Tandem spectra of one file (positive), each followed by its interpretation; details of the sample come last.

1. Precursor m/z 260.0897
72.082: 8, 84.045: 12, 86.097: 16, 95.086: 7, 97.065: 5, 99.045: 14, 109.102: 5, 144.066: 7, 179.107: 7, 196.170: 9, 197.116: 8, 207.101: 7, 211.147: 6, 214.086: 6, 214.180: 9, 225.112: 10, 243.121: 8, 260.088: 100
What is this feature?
Tentative formulas, best first: C7H19NO7P+ 0.52. If right, neutral C7H18NO7P, [M+H]+. If C7H19NO7P+: fragment formulas: 144.066 C6H10NO3+, 99.045 C5H7O2+, 97.065 C6H9O+, 95.086 C7H11+, 86.097 C5H12N+, 84.045 C4H6NO+, 72.082 C4H10N+. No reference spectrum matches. tR 513 s.

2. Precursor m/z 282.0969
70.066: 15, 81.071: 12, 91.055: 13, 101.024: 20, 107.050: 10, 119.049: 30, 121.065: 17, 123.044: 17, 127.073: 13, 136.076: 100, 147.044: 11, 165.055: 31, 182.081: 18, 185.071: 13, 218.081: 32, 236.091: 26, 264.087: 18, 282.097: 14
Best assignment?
Likely O=C(O)CCC(=O)NC(Cc1ccc(O)cc1)C(=O)O (C13H15NO6, [M+H]+). (p = 0.71). tR 513 s.
Peak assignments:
  m/z 282.097 precursor
  m/z 264.087 C13H14NO5+ (H2O lost)
  m/z 236.091 C12H14NO4+ (CH2O2 lost)
  m/z 218.081 C12H12NO3+ (CH2O2 + H2O lost)
  m/z 182.081 C9H12NO3+ (C4H4O3 lost)
  m/z 165.055 C9H9O3+ (C4H7NO3 lost)
  m/z 147.044 C9H7O2+ (C4H9NO4 lost)
  m/z 136.076 C8H10NO+ tyrosine immonium
  m/z 123.044 C7H7O2+ (C6H9NO4 lost)
  m/z 121.065 C8H9O+ (C5H7NO5 lost)
  m/z 119.049 C8H7O+ (C5H9NO5 lost)
  m/z 107.050 C7H7O+ hydroxybenzyl
  m/z 101.024 C4H5O3+ (C9H11NO3 lost)
  m/z 91.055 C7H7+ benzyl/tropylium
  m/z 81.071 C6H9+
  m/z 70.066 C4H8N+
Ranked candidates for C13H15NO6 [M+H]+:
  O=C(O)CCC(=O)NC(Cc1ccc(O)cc1)C(=O)O (0.71)
  something else (0.29)

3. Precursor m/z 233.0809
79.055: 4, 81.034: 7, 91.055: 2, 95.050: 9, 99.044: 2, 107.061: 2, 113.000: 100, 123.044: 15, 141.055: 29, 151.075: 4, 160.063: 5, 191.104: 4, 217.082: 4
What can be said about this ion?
Best ion formula, uncertain: C13H13O4+. A better scan would help confirm this. Some main peaks are unassigned, so the spectrum may be mixed. tR 514 s.

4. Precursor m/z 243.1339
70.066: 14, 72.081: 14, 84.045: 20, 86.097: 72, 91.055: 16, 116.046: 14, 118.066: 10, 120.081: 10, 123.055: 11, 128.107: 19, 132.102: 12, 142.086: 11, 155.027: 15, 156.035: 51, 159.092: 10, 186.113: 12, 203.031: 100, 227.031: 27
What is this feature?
Ion formula C11H19N2O4+; adduct and structure open. A better scan would help confirm this. (p = 0.97). tR 515 s.
Peak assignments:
  m/z 186.113 C9H16NO3+ (C2H3NO lost)
  m/z 159.092 C10H11N2+ (CH8O4 lost)
  m/z 142.086 C7H12NO2+ (C4H7NO2 lost)
  m/z 132.102 C6H14NO2+ (C5H5NO2 lost)
  m/z 128.107 C7H14NO+ (C4H5NO3 lost)
  m/z 123.055 C6H7N2O+ (C5H12O3 lost)
  m/z 120.081 C8H10N+ (C3H9NO4 lost)
  m/z 118.066 C8H8N+ (C3H11NO4 lost)
  m/z 91.055 C7H7+ (C4H12N2O4 lost)
  m/z 86.097 C5H12N+ (C6H7NO4 lost)
  m/z 84.045 C4H6NO+ (C7H13NO3 lost)
  m/z 72.081 C4H10N+ (C7H9NO4 lost)
  m/z 70.066 C4H8N+ (C7H11NO4 lost)

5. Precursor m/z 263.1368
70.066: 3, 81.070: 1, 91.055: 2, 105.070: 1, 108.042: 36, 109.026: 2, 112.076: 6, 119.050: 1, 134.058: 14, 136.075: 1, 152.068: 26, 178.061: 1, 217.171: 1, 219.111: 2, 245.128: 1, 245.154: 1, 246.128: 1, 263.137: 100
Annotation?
Best ion formula, uncertain: C12H20N2NaO3+. (p = 0.70). tR 515 s.
Peak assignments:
  m/z 263.137 precursor
  m/z 219.111 C10H16N2NaO2+ (C2H4O lost)
  m/z 152.068 C6H11NNaO2+ (C6H9NO lost)
  m/z 134.058 C6H9NNaO+ (C6H11NO2 lost)
  m/z 112.076 C6H10NO+ (C6H10NNaO2 lost)
  m/z 109.026 C4H6NaO2+ (C8H14N2O lost)
  m/z 108.042 C4H7NNaO+ (C8H13NO2 lost)
  m/z 91.055 C7H7+ (C5H13N2NaO3 lost)
  m/z 70.066 C4H8N+ (C8H12NNaO3 lost)
Ranked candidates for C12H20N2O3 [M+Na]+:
  1-[1-[1-(2-oxopyrrolidin-1-yl)ethoxy]ethyl]pyrrolidin-2-one, CC(OC(C)N1CCCC1=O)N1CCCC1=O (0.28)
  C=C(C)C(=O)NC(C)OC(C)NC(=O)C(=C)C (0.07)
  something else (0.65)

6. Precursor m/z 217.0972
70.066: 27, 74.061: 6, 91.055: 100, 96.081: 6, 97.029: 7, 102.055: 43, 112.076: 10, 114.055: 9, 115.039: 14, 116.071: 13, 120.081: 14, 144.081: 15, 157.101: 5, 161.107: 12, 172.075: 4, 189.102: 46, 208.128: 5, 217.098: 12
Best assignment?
[M+H]+ of C12H12N2O2; best candidate, uncertain: Cyclo-(dehydroAla-Phe), C=C1NC(=O)C(Cc2ccccc2)NC1=O. (p = 0.57). tR 515 s.
Peak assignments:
  m/z 217.098 precursor
  m/z 189.102 C11H13N2O+ (CO lost)
  m/z 172.075 C11H10NO+ (CH3NO lost)
  m/z 161.107 C10H13N2+ (C2O2 lost)
  m/z 144.081 C10H10N+ (C2H3NO2 lost)
  m/z 120.081 C8H10N+ (C4H3NO2 lost)
  m/z 114.055 C5H8NO2+ (C7H5N lost)
  m/z 112.076 C6H10NO+ (C6H3NO lost)
  m/z 102.055 C4H8NO2+ (C8H5N lost)
  m/z 97.029 C5H5O2+ (C7H8N2 lost)
  m/z 96.081 C6H10N+ (C6H3NO2 lost)
  m/z 91.055 C7H7+ (C5H6N2O2 lost)
  m/z 74.061 C3H8NO+ (C9H5NO lost)
  m/z 70.066 C4H8N+ (C8H5NO2 lost)
Ranked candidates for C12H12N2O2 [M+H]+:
  Cyclo-(dehydroAla-Phe), C=C1NC(=O)C(Cc2ccccc2)NC1=O (0.57)
  something else (0.43)

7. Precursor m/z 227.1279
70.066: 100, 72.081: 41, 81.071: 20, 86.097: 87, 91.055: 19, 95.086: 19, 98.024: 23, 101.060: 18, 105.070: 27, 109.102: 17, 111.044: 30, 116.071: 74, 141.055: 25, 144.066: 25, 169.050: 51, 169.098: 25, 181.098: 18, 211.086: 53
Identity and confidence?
Neutral losses: C5H8O4 to 95.086, C6H10O4 to 81.071. Fragments with one fitting formula: 169.098 C8H13N2O2+, 141.055 C7H9O3+, 111.044 C6H7O2+, 109.102 C8H13+, 105.070 C8H9+, 101.060 C5H9O2+, 95.086 C7H11+, 91.055 C7H7+, 86.097 C5H12N+, 81.071 C6H9+, 72.081 C4H10N+, 70.066 C4H8N+. No confident formula. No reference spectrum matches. tR 516 s.

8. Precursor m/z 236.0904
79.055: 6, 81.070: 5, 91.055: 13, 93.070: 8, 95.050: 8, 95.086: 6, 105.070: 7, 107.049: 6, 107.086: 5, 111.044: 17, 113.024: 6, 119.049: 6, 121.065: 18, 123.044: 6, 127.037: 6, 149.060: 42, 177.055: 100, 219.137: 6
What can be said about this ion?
Best ion formula, uncertain: C10H15NNaO4+. This ion alone may not settle the call. (p = 0.63). tR 516 s.
Peak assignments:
  m/z 177.055 C10H9O3+ (H6NNaO lost)
  m/z 149.060 C9H9O2+ (CH6NNaO2 lost)
  m/z 127.037 C4H8NaO3+ (C6H7NO lost)
  m/z 123.044 C7H7O2+ (C3H8NNaO2 lost)
  m/z 121.065 C8H9O+ (C2H6NNaO3 lost)
  m/z 119.049 C8H7O+ (C2H8NNaO3 lost)
  m/z 113.024 C5H5O3+ (C5H10NNaO lost)
  m/z 111.044 C6H7O2+ (C4H8NNaO2 lost)
  m/z 107.086 C8H11+ (C2H4NNaO4 lost)
  m/z 107.049 C7H7O+ (C3H8NNaO3 lost)
  m/z 105.070 C8H9+ (C2H6NNaO4 lost)
  m/z 95.086 C7H11+ (C3H4NNaO4 lost)
  m/z 95.050 C6H7O+ (C4H8NNaO3 lost)
  m/z 93.070 C7H9+ (C3H6NNaO4 lost)
  m/z 91.055 C7H7+ (C3H8NNaO4 lost)
  m/z 81.070 C6H9+ (C4H6NNaO4 lost)
  m/z 79.055 C6H7+ (C4H8NNaO4 lost)

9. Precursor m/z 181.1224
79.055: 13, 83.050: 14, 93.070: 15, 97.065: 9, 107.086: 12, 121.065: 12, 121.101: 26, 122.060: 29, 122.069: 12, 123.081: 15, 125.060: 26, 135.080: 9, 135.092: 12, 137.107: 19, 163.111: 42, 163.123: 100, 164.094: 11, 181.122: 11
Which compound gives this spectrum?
Ion C11H17O2+, likely [M+H]+ of C11H16O2; structure open. tR 517 s.

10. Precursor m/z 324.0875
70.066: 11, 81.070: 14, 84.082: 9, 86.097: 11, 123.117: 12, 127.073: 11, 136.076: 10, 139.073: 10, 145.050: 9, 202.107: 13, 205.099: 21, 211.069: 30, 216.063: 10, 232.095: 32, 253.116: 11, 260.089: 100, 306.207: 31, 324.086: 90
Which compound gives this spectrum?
Fragments with one fitting formula: 136.076 C8H10NO+, 123.117 C9H15+, 86.097 C5H12N+, 84.082 C5H10N+, 81.070 C6H9+, 70.066 C4H8N+. No confident formula. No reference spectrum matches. tR 517 s.

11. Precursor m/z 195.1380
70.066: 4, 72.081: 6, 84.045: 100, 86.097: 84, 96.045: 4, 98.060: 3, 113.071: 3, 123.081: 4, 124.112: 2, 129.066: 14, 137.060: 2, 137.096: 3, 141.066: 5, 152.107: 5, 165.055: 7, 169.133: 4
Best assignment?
Fragments with one fitting formula: 152.107 C9H14NO+, 86.097 C5H12N+, 72.081 C4H10N+. No confident formula. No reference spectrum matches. tR 518 s.

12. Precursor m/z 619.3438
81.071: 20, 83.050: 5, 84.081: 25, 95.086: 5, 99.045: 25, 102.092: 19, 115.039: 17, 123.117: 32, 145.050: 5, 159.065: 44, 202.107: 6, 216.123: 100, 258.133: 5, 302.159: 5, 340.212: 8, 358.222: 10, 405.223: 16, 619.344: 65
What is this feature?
Fragments with one fitting formula: 123.117 C9H15+, 115.039 C5H7O3+, 102.092 C5H12NO+, 99.045 C5H7O2+, 95.086 C7H11+, 84.081 C5H10N+, 81.071 C6H9+. Tentative formulas, best first: C29H51N2O12+ 0.35. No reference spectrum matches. tR 518 s.

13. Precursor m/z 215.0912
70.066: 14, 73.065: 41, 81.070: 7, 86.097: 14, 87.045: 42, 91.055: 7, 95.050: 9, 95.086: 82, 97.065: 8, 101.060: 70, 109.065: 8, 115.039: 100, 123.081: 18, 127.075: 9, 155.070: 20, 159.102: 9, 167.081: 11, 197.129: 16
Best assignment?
Neutral losses: C2H4O2 to 155.070. Fragments with one fitting formula: 167.081 C8H11N2O2+, 159.102 C8H15O3+, 155.070 C8H11O3+, 127.075 C7H11O2+, 123.081 C8H11O+, 115.039 C5H7O3+, 109.065 C7H9O+, 101.060 C5H9O2+, 97.065 C6H9O+, 95.086 C7H11+, 95.050 C6H7O+, 91.055 C7H7+, 87.045 C4H7O2+, 81.070 C6H9+, 73.065 C4H9O+, 70.066 C4H8N+. No confident formula. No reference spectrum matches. tR 518 s.

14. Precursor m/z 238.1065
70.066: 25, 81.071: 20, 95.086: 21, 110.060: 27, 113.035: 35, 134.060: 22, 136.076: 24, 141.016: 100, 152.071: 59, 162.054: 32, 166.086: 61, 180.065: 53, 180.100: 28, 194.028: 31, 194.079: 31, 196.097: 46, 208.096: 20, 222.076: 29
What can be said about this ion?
Best ion formula, uncertain: C12H16NO4+. A better scan would help confirm this. (p = 0.67). tR 519 s.
Peak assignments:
  m/z 222.076 C11H12NO4+ (CH4 lost)
  m/z 196.097 C10H14NO3+ (C2H2O lost)
  m/z 180.065 C9H10NO3+ (C3H6O lost)
  m/z 166.086 C9H12NO2+ (C3H4O2 lost)
  m/z 162.054 C9H8NO2+ (C3H8O2 lost)
  m/z 152.071 C8H10NO2+ (C4H6O2 lost)
  m/z 136.076 C8H10NO+ (C4H6O3 lost)
  m/z 134.060 C8H8NO+ (C4H8O3 lost)
  m/z 110.060 C6H8NO+ (C6H8O3 lost)
  m/z 95.086 C7H11+ (C5H5NO4 lost)
  m/z 81.071 C6H9+ (C6H7NO4 lost)
  m/z 70.066 C4H8N+ (C8H8O4 lost)

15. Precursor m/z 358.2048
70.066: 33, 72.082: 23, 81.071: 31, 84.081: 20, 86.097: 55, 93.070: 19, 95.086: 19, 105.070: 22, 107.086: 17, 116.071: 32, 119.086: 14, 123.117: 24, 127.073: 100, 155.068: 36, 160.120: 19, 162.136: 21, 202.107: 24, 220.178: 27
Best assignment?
Fragments with one fitting formula: 123.117 C9H15+, 119.086 C9H11+, 116.071 C5H10NO2+, 107.086 C8H11+, 105.070 C8H9+, 95.086 C7H11+, 93.070 C7H9+, 86.097 C5H12N+, 84.081 C5H10N+, 81.071 C6H9+, 70.066 C4H8N+. No confident formula. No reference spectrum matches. tR 519 s.

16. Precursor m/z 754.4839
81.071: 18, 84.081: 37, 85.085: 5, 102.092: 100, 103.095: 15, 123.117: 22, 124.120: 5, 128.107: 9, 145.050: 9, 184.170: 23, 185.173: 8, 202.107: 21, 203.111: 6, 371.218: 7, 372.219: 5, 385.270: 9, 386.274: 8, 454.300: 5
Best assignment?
Fragments with one fitting formula: 145.050 C6H9O4+, 128.107 C7H14NO+, 123.117 C9H15+, 102.092 C5H12NO+, 84.081 C5H10N+, 81.071 C6H9+. Tentative formulas, best first: C39H68N3O11+ 0.17. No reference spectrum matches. tR 520 s.

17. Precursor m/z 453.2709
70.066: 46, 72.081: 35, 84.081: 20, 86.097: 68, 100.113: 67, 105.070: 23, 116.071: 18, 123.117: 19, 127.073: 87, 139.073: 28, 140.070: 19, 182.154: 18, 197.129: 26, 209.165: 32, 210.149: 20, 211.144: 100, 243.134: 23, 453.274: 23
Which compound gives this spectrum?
Ion C22H37N4O6+, likely [M+H]+ of C22H36N4O6; structure open. A better scan would help confirm this. (p = 0.77). tR 521 s.
Peak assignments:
  m/z 453.274 precursor
  m/z 243.134 C11H19N2O4+
  m/z 211.144 C11H19N2O2+
  m/z 210.149 C12H20NO2+
  m/z 209.165 C12H21N2O+
  m/z 197.129 C10H17N2O2+
  m/z 182.154 C11H20NO+
  m/z 140.070 C7H10NO2+
  m/z 139.073 C3H11N2O4+
  m/z 123.117 C9H15+
  m/z 116.071 C5H10NO2+
  m/z 105.070 C8H9+
  m/z 100.113 C6H14N+
  m/z 86.097 C5H12N+
  m/z 84.081 C5H10N+
  m/z 72.081 C4H10N+
  m/z 70.066 C4H8N+

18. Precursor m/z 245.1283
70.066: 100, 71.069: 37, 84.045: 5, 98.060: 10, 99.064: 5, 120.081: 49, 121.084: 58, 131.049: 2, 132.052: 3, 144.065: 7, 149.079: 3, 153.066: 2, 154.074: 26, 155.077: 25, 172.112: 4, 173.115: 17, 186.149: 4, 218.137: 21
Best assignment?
[M+H]+ of C14H16N2O2; probably cyclo(L-Phe-D-Pro), O=C1NC(Cc2ccccc2)C(=O)N2CCCC12 or a near isomer. (p = 0.87). tR 522 s.
Peak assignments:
  m/z 154.074 C7H10N2O2+•
  m/z 120.081 C8H10N+ (C6H7NO2 lost)
  m/z 98.060 C5H8NO+ (C9H9NO lost)
  m/z 84.045 C4H6NO+ (C10H11NO lost)
  m/z 70.066 C4H8N+ (C10H9NO2 lost)
Ranked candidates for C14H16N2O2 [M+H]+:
  cyclo(L-Phe-D-Pro), O=C1NC(Cc2ccccc2)C(=O)N2CCCC12 (0.87)
  something else (0.13)

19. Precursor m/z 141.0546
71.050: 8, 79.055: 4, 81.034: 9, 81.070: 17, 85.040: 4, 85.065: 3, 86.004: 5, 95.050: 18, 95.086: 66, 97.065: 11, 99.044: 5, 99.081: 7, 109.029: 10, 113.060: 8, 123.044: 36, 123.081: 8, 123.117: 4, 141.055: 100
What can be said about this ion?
Ion C7H9O3+, likely [M+H]+ of C7H8O3; structure open. (p = 0.95). tR 523 s.
Peak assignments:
  m/z 141.055 precursor
  m/z 123.044 C7H7O2+ (H2O lost)
  m/z 113.060 C6H9O2+ (CO lost)
  m/z 109.029 C6H5O2+ (CH4O lost)
  m/z 99.044 C5H7O2+ (C2H2O lost)
  m/z 97.065 C6H9O+ (CO2 lost)
  m/z 95.050 C6H7O+ (CH2O2 lost)
  m/z 85.065 C5H9O+ (C2O2 lost)
  m/z 81.034 C5H5O+ (C2H4O2 lost)
  m/z 79.055 C6H7+ (CH2O3 lost)
  m/z 71.050 C4H7O+ (C3H2O2 lost)

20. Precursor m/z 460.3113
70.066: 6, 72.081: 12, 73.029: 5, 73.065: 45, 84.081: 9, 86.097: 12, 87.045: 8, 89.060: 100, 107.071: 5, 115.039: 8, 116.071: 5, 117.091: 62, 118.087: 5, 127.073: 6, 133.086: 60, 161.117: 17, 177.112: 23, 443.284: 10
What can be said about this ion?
Likely PEG-10EO, CCOCCOCCOCCOCCOCCOCCOCCOCCOCCO (C20H42O10, [M+NH4]+). (p = 0.72). tR 525 s.
Peak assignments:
  m/z 177.112 C8H17O4+
  m/z 161.117 C8H17O3+
  m/z 133.086 C6H13O3+
  m/z 117.091 C6H13O2+
  m/z 115.039 C5H7O3+
  m/z 107.071 C4H11O3+
  m/z 89.060 C4H9O2+
  m/z 87.045 C4H7O2+
  m/z 73.065 C4H9O+
  m/z 73.029 C3H5O2+
Ranked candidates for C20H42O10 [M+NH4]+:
  PEG-10EO, CCOCCOCCOCCOCCOCCOCCOCCOCCOCCO (0.72)
  something else (0.28)

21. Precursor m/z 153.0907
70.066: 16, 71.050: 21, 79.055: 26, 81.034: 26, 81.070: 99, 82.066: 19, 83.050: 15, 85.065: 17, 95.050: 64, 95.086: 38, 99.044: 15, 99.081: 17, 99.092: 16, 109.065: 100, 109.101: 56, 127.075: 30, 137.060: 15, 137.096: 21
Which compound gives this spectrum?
Neutral losses: CO2 to 109.101. Fragments with one fitting formula: 137.096 C9H13O+, 109.101 C8H13+, 109.065 C7H9O+, 99.092 C5H11N2+, 99.081 C6H11O+, 99.044 C5H7O2+, 95.086 C7H11+, 95.050 C6H7O+, 85.065 C5H9O+, 83.050 C5H7O+, 82.066 C5H8N+, 81.070 C6H9+, 81.034 C5H5O+, 79.055 C6H7+, 71.050 C4H7O+. No confident formula. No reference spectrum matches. tR 525 s.

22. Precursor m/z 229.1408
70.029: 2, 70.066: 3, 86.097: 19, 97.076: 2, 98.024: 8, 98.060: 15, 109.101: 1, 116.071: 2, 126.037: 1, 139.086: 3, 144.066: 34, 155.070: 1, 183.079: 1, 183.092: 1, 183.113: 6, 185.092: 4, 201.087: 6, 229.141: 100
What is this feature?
Fragments with one fitting formula: 97.076 C5H9N2+. No confident formula. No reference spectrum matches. tR 526 s.

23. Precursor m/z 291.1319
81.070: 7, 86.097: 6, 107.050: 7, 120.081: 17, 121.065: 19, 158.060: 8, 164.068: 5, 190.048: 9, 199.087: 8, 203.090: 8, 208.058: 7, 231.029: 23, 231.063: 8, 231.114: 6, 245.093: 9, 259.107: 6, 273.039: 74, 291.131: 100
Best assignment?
Best ion formula, uncertain: C13H20N2NaO4+. This ion alone may not settle the call. tR 528 s.

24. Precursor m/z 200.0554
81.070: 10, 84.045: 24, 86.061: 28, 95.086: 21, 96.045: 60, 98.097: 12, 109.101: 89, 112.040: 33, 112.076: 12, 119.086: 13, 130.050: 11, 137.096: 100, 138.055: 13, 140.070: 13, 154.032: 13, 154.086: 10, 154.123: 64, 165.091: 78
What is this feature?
Best ion formula, uncertain: C8H10NO5+. Some main peaks are unassigned, so the spectrum may be mixed. tR 528 s.

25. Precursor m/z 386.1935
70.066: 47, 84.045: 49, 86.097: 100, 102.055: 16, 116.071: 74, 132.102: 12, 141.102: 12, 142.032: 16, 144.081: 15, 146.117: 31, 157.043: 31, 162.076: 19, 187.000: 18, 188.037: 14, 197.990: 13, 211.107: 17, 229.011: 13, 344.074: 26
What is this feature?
Fragments with one fitting formula: 146.117 C7H16NO2+, 144.081 C10H10N+, 132.102 C6H14NO2+, 116.071 C5H10NO2+, 102.055 C4H8NO2+, 86.097 C5H12N+, 84.045 C4H6NO+, 70.066 C4H8N+. No confident formula. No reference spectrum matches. tR 529 s.

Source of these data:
Source given for the study: Streptomyces
MS platform: Q Exactive
Sample metadata: extract: methanol
Project: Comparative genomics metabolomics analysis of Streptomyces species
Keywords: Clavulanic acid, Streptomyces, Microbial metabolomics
